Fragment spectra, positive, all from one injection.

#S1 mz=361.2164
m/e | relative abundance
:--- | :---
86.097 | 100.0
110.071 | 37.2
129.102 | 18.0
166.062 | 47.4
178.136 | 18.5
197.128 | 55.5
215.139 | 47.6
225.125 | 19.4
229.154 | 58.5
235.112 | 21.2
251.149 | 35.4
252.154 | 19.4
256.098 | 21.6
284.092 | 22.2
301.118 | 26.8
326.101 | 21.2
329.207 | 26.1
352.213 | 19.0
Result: Fragments with one fitting formula: 86.097 C5H12N+. Often a marker: 86.097 (leucine or isoleucine immonium); isomers are possible. No formula scored well. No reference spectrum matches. It comes off at 2.6 min.

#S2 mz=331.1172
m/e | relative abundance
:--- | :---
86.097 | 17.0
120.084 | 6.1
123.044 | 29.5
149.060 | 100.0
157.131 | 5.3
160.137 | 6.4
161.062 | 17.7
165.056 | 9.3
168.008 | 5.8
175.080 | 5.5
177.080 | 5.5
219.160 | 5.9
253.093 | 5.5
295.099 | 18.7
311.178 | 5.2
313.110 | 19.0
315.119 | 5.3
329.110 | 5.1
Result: Fragments with one fitting formula: 86.097 C5H12N+. Often a marker: 86.097 (leucine or isoleucine immonium); isomers are possible. Candidate ion formulas, none certain: C10H25N2O6P2+ (72% of fragment height). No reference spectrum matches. It comes off at 2.6 min.

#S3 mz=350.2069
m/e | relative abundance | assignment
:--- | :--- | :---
86.096 | 87.5 | C5H12N+
118.086 | 11.6 | C5H12NO2+
120.082 | 67.2 | C8H10N+
149.068 | 10.1 | 
156.078 | 8.4 | 
157.135 | 25.6 | 
166.087 | 25.6 | C9H12NO2+
185.128 | 100.0 | C9H17N2O2+
195.088 | 10.8 | 
217.138 | 9.7 | 
237.123 | 15.1 | C12H17N2O3+
238.132 | 9.3 | 
258.831 | 8.2 | 
317.048 | 10.1 | 
317.154 | 9.1 | 
319.042 | 8.6 | 
343.174 | 10.6 | 
350.209 | 37.9 | C18H28N3O4+ (precursor)
Result: Ion C18H28N3O4+, likely [M+H]+ of C18H27N3O4; structure open. Confidence 0.86. It comes off at 2.6 min.
Possible structures for C18H27N3O4 [M+H]+ (probability): Leu-Ala-Phe, CC(C)CC(N)C(=O)NC(C)C(=O)NC(Cc1ccccc1)C(=O)O (0.20); Ala-Leu-Phe, CC(C)CC(NC(=O)C(C)N)C(=O)NC(Cc1ccccc1)C(=O)O (0.15); Ile-Ala-Phe, CCC(C)C(N)C(=O)NC(C)C(=O)NC(Cc1ccccc1)C(=O)O (0.06); Ala-Ile-Phe, CCC(C)C(NC(=O)C(C)N)C(=O)NC(Cc1ccccc1)C(=O)O (0.04); something else (0.55)

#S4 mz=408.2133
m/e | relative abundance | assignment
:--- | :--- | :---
86.096 | 100.0 | C5H12N+
116.071 | 24.1 | C5H10NO2+
120.080 | 60.7 | C8H10N+
136.077 | 71.7 | 
166.084 | 45.7 | 
197.129 | 15.8 | C10H17N2O2+
215.139 | 69.5 | C10H19N2O3+
231.113 | 24.6 | C13H15N2O2+
237.132 | 20.1 | C10H21O6+
243.134 | 71.7 | C11H19N2O4+
249.124 | 24.1 | C13H17N2O3+
277.118 | 40.4 | C14H17N2O4+
277.160 | 26.2 | 
341.144 | 17.4 | 
390.205 | 32.3 | C20H28N3O5+ (loss of H2O)
406.162 | 21.7 | 
406.212 | 19.5 | 
408.215 | 76.5 | C20H30N3O6+ (precursor)
Result: [M+H]+ of C20H29N3O6; a weak lead is Glu-Ile-Phe, CCC(C)C(NC(=O)C(N)CCC(=O)O)C(=O)NC(Cc1ccccc1)C(=O)O or something close to it. Confidence 0.51. It comes off at 2.7 min.
Possible structures for C20H29N3O6 [M+H]+ (probability): Glu-Ile-Phe, CCC(C)C(NC(=O)C(N)CCC(=O)O)C(=O)NC(Cc1ccccc1)C(=O)O (0.07); Leu-Glu-Phe, CC(C)CC(N)C(=O)NC(CCC(=O)O)C(=O)NC(Cc1ccccc1)C(=O)O (0.04); something else (0.89)

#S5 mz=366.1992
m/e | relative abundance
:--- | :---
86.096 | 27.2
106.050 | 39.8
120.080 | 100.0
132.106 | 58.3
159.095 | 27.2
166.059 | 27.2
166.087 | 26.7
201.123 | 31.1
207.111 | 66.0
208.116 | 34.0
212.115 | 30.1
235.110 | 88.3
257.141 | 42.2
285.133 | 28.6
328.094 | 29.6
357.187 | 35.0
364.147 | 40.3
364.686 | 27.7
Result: Fragments with one fitting formula: 106.050 C3H8NO3+, 86.096 C5H12N+. Often a marker: 86.096 (leucine or isoleucine immonium); isomers are possible. No formula scored well. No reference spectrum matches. It comes off at 2.7 min.

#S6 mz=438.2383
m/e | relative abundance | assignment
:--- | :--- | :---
86.097 | 8.5 | C5H12N+
110.070 | 5.1 | C5H8N3+
119.050 | 11.1 | C8H7O+
120.082 | 7.3 | C8H10N+
129.102 | 7.5 | C6H13N2O+
147.045 | 55.3 | C9H7O2+
173.127 | 8.0 | C8H17N2O2+
201.121 | 5.1 | 
204.101 | 36.1 | C12H14NO2+
215.140 | 17.6 | C10H19N2O3+
229.154 | 7.6 | C11H21N2O3+
274.189 | 8.1 | 
275.175 | 12.1 | C16H23N2O2+
276.176 | 6.0 | 
292.204 | 23.9 | 
293.204 | 5.4 | C20H25N2+
436.239 | 5.9 | 
438.240 | 100.0 | C25H32N3O4+ (precursor)
Result: Tentatively Dicoumaroyl Spermidine, O=C(C=Cc1ccc(O)cc1)NCCCCNCCCNC(=O)C=Cc1ccc(O)cc1 (C25H31N3O4, [M+H]+). Confidence 0.56. It comes off at 2.7 min.
Possible structures for C25H31N3O4 [M+H]+ (probability): Dicoumaroyl Spermidine, O=C(C=Cc1ccc(O)cc1)NCCCCNCCCNC(=O)C=Cc1ccc(O)cc1 (0.56); O=C1CC(c2ccc(O)cc2)NCCCN(C(=O)C=Cc2ccc(O)cc2)CCCCN1 (0.14); something else (0.30)

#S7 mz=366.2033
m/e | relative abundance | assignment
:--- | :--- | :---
84.079 | 11.1 | 
86.097 | 53.0 | C5H12N+
90.054 | 10.1 | C3H8NO2+
116.070 | 12.5 | C5H10NO2+
120.083 | 38.8 | 
130.063 | 11.2 | 
136.077 | 9.1 | C8H10NO+
147.115 | 7.9 | 
166.085 | 35.6 | 
173.128 | 100.0 | C8H17N2O2+
174.133 | 8.3 | 
201.124 | 62.1 | C9H17N2O3+
279.150 | 7.9 | 
286.081 | 9.2 | 
293.139 | 8.0 | C16H21O5+ (loss of C2H7N3)
348.183 | 7.8 | 
364.667 | 8.0 | 
366.205 | 25.7 | C18H28N3O5+ (precursor)
Result: Ion formula probably C18H28N3O5+. Confidence 0.70. It comes off at 2.7 min.
Possible structures for C18H27N3O5 [M+H]+ (probability): Ser-Leu-Phe, CC(C)CC(NC(=O)C(N)CO)C(=O)NC(Cc1ccccc1)C(=O)O (0.18); Ser-Ile-Phe, CCC(C)C(NC(=O)C(N)CO)C(=O)NC(Cc1ccccc1)C(=O)O (0.16); Thr-Val-Phe, CC(C)C(NC(=O)C(N)C(C)O)C(=O)NC(Cc1ccccc1)C(=O)O (0.09); Leu-Ser-Phe, CC(C)CC(N)C(=O)NC(CO)C(=O)NC(Cc1ccccc1)C(=O)O (0.09); CC(C)CC(NC(=O)C(O)CN)C(=O)NC(Cc1ccccc1)C(=O)O (0.04); something else (0.44)

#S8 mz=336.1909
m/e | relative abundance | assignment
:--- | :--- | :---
84.081 | 9.8 | C5H10N+
86.096 | 19.4 | C5H12N+
110.072 | 10.4 | C5H8N3+
120.082 | 100.0 | C8H10N+
121.097 | 8.0 | C4H13N2O2+
143.117 | 32.3 | C7H15N2O+
162.133 | 9.4 | 
166.081 | 21.9 | C4H12N3O4+
171.112 | 21.5 | C8H15N2O2+
177.103 | 11.4 | C10H13N2O+
189.038 | 12.5 | 
205.098 | 30.3 | C11H13N2O2+
226.085 | 10.8 | C14H12NO2+
244.100 | 8.2 | 
317.213 | 13.1 | 
334.121 | 12.1 | 
334.182 | 10.2 | 
336.187 | 35.4 | 
Result: Ion formula probably C17H26N3O4+. Confidence 0.60. It comes off at 2.7 min.
Possible structures for C17H25N3O4 [M+H]+ (probability): Gly-Leu-Phe, CC(C)CC(NC(=O)CN)C(=O)NC(Cc1ccccc1)C(=O)O (0.19); Leu-Gly-Phe, CC(C)CC(N)C(=O)NCC(=O)NC(Cc1ccccc1)C(=O)O (0.17); Phe-Gly-Leu, CC(C)CC(NC(=O)CNC(=O)C(N)Cc1ccccc1)C(=O)O (0.05); Ile-Gly-Phe, CCC(C)C(N)C(=O)NCC(=O)NC(Cc1ccccc1)C(=O)O (0.04); something else (0.55)

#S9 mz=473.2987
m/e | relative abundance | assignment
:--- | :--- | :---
86.097 | 100.0 | C5H12N+
120.079 | 42.4 | 
133.063 | 16.2 | 
185.166 | 23.7 | C10H21N2O+
197.129 | 18.8 | C10H17N2O2+
201.123 | 18.4 | C9H17N2O3+
213.162 | 17.0 | 
214.152 | 18.5 | 
229.118 | 29.0 | C10H17N2O4+
229.156 | 16.2 | C11H21N2O3+
231.170 | 34.2 | C11H23N2O3+
242.149 | 47.8 | C11H20N3O3+
243.138 | 55.2 | C16H19O2+
247.110 | 17.1 | C13H15N2O3+
261.147 | 24.9 | 
342.196 | 21.0 | 
471.283 | 19.8 | 
473.296 | 88.8 | C22H41N4O7+ (precursor)
Result: Ion formula probably C22H41N4O7+. The call may need more than this one scan. Confidence 0.54. It comes off at 2.7 min.

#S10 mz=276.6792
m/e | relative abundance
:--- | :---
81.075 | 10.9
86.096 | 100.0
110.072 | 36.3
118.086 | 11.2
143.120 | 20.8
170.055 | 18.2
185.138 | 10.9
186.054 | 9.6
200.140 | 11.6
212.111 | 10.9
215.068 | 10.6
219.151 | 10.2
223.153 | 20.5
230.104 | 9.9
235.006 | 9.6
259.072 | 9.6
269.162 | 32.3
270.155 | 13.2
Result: No formula scored well. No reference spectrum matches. It comes off at 2.7 min.

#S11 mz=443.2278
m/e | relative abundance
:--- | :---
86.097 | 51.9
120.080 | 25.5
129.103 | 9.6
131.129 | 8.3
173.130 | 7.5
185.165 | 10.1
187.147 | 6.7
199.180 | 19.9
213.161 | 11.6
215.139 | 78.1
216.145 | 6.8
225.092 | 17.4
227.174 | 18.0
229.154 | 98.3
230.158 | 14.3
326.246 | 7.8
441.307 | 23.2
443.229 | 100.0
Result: Fragments with one fitting formula: 131.129 C5H15N4+, 86.097 C5H12N+. No formula scored well. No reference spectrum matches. It comes off at 2.7 min.

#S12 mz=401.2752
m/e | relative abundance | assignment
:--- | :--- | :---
86.096 | 100.0 | C5H12N+
120.081 | 42.3 | C8H10N+
143.118 | 27.6 | C7H15N2O+
171.109 | 11.0 | 
177.102 | 52.1 | C10H13N2O+
187.143 | 14.0 | 
205.098 | 19.6 | C11H13N2O2+
229.154 | 47.6 | C11H21N2O3+
231.171 | 31.1 | C11H23N2O3+
270.182 | 33.7 | C13H24N3O3+
284.194 | 22.4 | 
383.268 | 11.4 | C19H35N4O4+ (loss of H2O)
389.251 | 12.1 | 
399.212 | 14.3 | 
399.232 | 19.4 | 
399.264 | 13.1 | 
399.729 | 11.4 | 
401.271 | 14.2 | 
Result: Ion C19H37N4O5+, likely [M+H]+ of C19H36N4O5; structure open. A better scan would help confirm this. Confidence 0.88. It comes off at 2.7 min.

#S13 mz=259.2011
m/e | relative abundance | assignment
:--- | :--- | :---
86.096 | 71.1 | C5H12N+
90.056 | 11.2 | 
118.972 | 10.9 | 
120.082 | 9.3 | C8H10N+
130.059 | 10.6 | 
138.049 | 7.8 | 
141.088 | 7.8 | 
146.117 | 87.3 | C7H16NO2+
149.133 | 9.6 | C11H17+
162.022 | 9.3 | 
166.010 | 8.4 | 
185.162 | 8.1 | 
227.145 | 8.4 | 
228.027 | 9.9 | 
238.063 | 8.1 | 
243.129 | 9.9 | 
257.166 | 9.3 | 
259.201 | 100.0 | C13H27N2O3+ (precursor)
Result: Ion C13H27N2O3+, likely [M+H]+ of C13H26N2O3; structure open. Confidence 0.84. It comes off at 2.8 min.

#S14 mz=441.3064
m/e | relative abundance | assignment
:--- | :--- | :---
82.070 | 7.2 | 
86.098 | 34.6 | C5H12N+
120.080 | 30.6 | C8H10N+
129.103 | 10.6 | C6H13N2O+
136.075 | 7.0 | C8H10NO+
147.109 | 7.7 | 
175.120 | 8.4 | C6H15N4O2+
185.166 | 12.2 | C10H21N2O+
187.143 | 9.0 | C9H19N2O2+
211.144 | 8.4 | C11H19N2O2+
213.158 | 11.0 | 
215.140 | 30.7 | C10H19N2O3+
229.155 | 100.0 | C11H21N2O3+
230.157 | 9.9 | 
326.242 | 14.6 | C17H32N3O3+
439.263 | 10.7 | 
439.759 | 9.9 | 
441.307 | 15.6 | C22H41N4O5+ (precursor)
Result: Ion C22H41N4O5+, likely [M+H]+ of C22H40N4O5; structure open. Confidence 0.83. It comes off at 2.8 min.

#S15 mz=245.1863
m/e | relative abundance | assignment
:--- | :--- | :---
84.082 | 8.7 | C5H10N+
86.097 | 81.9 | C5H12N+
132.105 | 15.3 | 
133.081 | 6.2 | 
135.092 | 3.4 | 
152.061 | 6.5 | 
168.062 | 10.6 | 
191.100 | 8.4 | 
199.179 | 10.9 | 
207.142 | 6.2 | 
209.153 | 3.7 | 
214.189 | 5.0 | 
217.132 | 5.6 | 
217.194 | 7.5 | 
223.107 | 10.6 | 
229.112 | 6.9 | 
245.184 | 100.0 | C12H25N2O3+ (precursor)
Result: [M+H]+ of C12H24N2O3; a weak lead is Leucylleucine, CC(C)CC(N)C(=O)NC(CC(C)C)C(=O)O or something close to it. Class: Carboxylic acids and derivatives. Confidence 0.63. It comes off at 2.8 min.
Possible structures for C12H24N2O3 [M+H]+ (probability): Leucylleucine, CC(C)CC(N)C(=O)NC(CC(C)C)C(=O)O (0.30); H-Leu-Ile-OH, CCC(C)C(NC(=O)C(N)CC(C)C)C(=O)O (0.06); 2-(2-aminohexanoylamino)-4-methylpentanoic acid, CCCCC(N)C(=O)NC(CC(C)C)C(=O)O (0.04); H-Ile-Leu-OH, CCC(C)C(N)C(=O)NC(CC(C)C)C(=O)O (0.04); something else (0.56)

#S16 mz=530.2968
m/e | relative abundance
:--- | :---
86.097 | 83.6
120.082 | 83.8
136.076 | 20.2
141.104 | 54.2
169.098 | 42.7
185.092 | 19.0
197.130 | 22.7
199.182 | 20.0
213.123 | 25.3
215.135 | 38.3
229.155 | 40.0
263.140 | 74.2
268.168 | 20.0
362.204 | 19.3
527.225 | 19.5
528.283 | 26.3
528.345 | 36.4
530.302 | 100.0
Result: Fragments with one fitting formula: 141.104 C7H13N2O+, 120.082 C8H10N+, 86.097 C5H12N+. Often a marker: 120.082 (phenylalanine immonium), 86.097 (leucine or isoleucine immonium); isomers are possible. No formula scored well. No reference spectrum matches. It comes off at 2.8 min.

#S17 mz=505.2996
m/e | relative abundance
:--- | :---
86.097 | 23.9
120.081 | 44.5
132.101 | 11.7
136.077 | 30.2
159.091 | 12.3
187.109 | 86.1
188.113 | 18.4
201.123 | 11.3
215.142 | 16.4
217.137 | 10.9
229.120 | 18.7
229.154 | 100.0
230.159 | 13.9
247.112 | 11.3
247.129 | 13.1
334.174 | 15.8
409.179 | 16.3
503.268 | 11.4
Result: Fragments with one fitting formula: 136.077 C8H10NO+, 120.081 C8H10N+, 86.097 C5H12N+. Often a marker: 136.077 (tyrosine immonium), 120.081 (phenylalanine immonium), 86.097 (leucine or isoleucine immonium); isomers are possible. No formula scored well. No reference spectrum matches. It comes off at 2.8 min.

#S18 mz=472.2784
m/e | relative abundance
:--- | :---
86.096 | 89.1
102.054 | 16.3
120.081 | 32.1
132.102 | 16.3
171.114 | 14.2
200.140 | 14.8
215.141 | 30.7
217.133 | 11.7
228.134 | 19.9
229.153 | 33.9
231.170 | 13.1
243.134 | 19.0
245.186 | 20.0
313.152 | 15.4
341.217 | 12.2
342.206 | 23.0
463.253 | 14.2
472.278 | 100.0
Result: Fragments with one fitting formula: 120.081 C8H10N+, 86.096 C5H12N+. Often a marker: 120.081 (phenylalanine immonium), 86.096 (leucine or isoleucine immonium); isomers are possible. No formula scored well. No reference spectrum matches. It comes off at 2.8 min.

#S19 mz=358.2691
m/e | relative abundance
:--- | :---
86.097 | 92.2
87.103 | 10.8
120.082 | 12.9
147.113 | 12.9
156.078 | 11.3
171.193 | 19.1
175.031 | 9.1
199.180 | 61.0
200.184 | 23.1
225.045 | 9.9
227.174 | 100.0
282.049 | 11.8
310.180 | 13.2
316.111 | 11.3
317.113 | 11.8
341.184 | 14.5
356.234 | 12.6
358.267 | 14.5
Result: Composition C18H36N3O4+; not identified further. A better scan would help confirm this. It comes off at 2.9 min.

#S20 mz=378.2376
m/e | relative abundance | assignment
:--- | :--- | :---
86.097 | 22.1 | C5H12N+
120.082 | 100.0 | C8H10N+
136.078 | 14.0 | 
171.099 | 11.3 | 
180.097 | 11.5 | C5H14N3O4+
188.066 | 12.0 | C6H10N3O4+
219.148 | 55.5 | C13H19N2O+
229.159 | 10.3 | C16H21O+
231.172 | 22.6 | C11H23N2O3+
247.145 | 75.9 | C14H19N2O2+
288.181 | 12.5 | 
301.211 | 10.3 | C15H29N2O4+ (loss of C5H3N)
324.190 | 10.6 | C16H26N3O4+ (loss of C4H6)
335.114 | 10.3 | 
345.400 | 11.1 | 
360.704 | 10.6 | 
376.222 | 17.2 | 
378.242 | 53.3 | C20H32N3O4+ (precursor)
Result: Ion C20H32N3O4+, likely [M+H]+ of C20H31N3O4; structure open. Confidence 0.99. It comes off at 2.9 min.
Possible structures for C20H31N3O4 [M+H]+ (probability): Phe-Val-Leu, CC(C)CC(NC(=O)C(NC(=O)C(N)Cc1ccccc1)C(C)C)C(=O)O (0.07); Phe-Val-Ile, CCC(C)C(NC(=O)C(NC(=O)C(N)Cc1ccccc1)C(C)C)C(=O)O (0.04); something else (0.89)

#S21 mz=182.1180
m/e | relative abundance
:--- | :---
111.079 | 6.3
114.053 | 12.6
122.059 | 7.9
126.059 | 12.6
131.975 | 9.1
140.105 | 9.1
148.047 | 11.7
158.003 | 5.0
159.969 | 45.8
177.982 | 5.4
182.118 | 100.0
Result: Ion formula probably C10H16NO2+. It comes off at 3.0 min.

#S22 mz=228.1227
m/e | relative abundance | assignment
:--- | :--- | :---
110.052 | 2.6 | 
112.052 | 2.5 | 
114.057 | 11.7 | 
118.085 | 2.1 | 
126.054 | 9.7 | C6H8NO2+
145.928 | 2.3 | 
146.888 | 3.0 | 
153.138 | 2.4 | 
160.871 | 2.8 | 
167.069 | 2.3 | 
182.118 | 100.0 | C10H16NO2+ (loss of CH2O2)
183.118 | 7.3 | 
183.193 | 2.2 | 
186.962 | 3.2 | 
205.098 | 2.4 | 
209.092 | 2.9 | 
219.103 | 2.4 | 
228.124 | 16.8 | C11H18NO4+ (precursor)
Result: Ion formula probably C11H18NO4+. A better scan would help confirm this. Confidence 0.83. It comes off at 3.0 min.

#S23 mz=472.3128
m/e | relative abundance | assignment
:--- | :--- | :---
86.097 | 100.0 | C5H12N+
120.082 | 93.2 | C8H10N+
132.101 | 31.4 | C6H14NO2+
136.076 | 40.5 | C8H10NO+
159.091 | 33.2 | C10H11N2+
185.134 | 24.1 | C14H17+
199.106 | 26.4 | 
201.127 | 55.5 | C14H17O+
228.132 | 29.1 | C5H18N5O5+
229.119 | 51.4 | C10H17N2O4+
245.186 | 43.2 | C12H25N2O3+
263.143 | 31.8 | 
341.214 | 61.8 | 
355.167 | 24.5 | 
434.178 | 24.1 | 
439.213 | 25.9 | 
469.168 | 28.2 | 
470.194 | 24.1 | 
Result: Ion formula probably C22H42N5O6+. The call may need more than this one scan. Confidence 0.66. It comes off at 3.0 min.

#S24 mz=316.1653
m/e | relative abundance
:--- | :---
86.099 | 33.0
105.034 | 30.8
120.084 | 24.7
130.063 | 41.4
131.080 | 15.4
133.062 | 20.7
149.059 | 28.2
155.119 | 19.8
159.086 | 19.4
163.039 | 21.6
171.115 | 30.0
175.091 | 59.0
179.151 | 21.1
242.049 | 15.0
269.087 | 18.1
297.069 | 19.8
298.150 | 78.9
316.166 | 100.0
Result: Composition C17H22N3O3+; not identified further. A better scan would help confirm this. Some main peaks are unassigned, so the spectrum may be mixed. It comes off at 3.0 min.

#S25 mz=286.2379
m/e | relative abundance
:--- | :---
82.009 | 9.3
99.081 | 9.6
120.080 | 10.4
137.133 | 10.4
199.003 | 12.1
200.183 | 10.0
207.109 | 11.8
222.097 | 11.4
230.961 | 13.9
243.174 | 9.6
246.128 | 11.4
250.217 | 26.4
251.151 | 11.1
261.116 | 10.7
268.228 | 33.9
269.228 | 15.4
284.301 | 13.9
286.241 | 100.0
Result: Ion formula probably C16H32NO3+. It comes off at 3.1 min.

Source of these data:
Sample origin: Mus musculus
Mass spectrometer: Bruker impact HD (Q-TOF)
Preparation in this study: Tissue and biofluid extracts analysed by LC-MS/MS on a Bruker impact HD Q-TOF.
Time: embryonic day 17.5
Treatment: poly(I:C) (maternal immune stimulation)
Dataset: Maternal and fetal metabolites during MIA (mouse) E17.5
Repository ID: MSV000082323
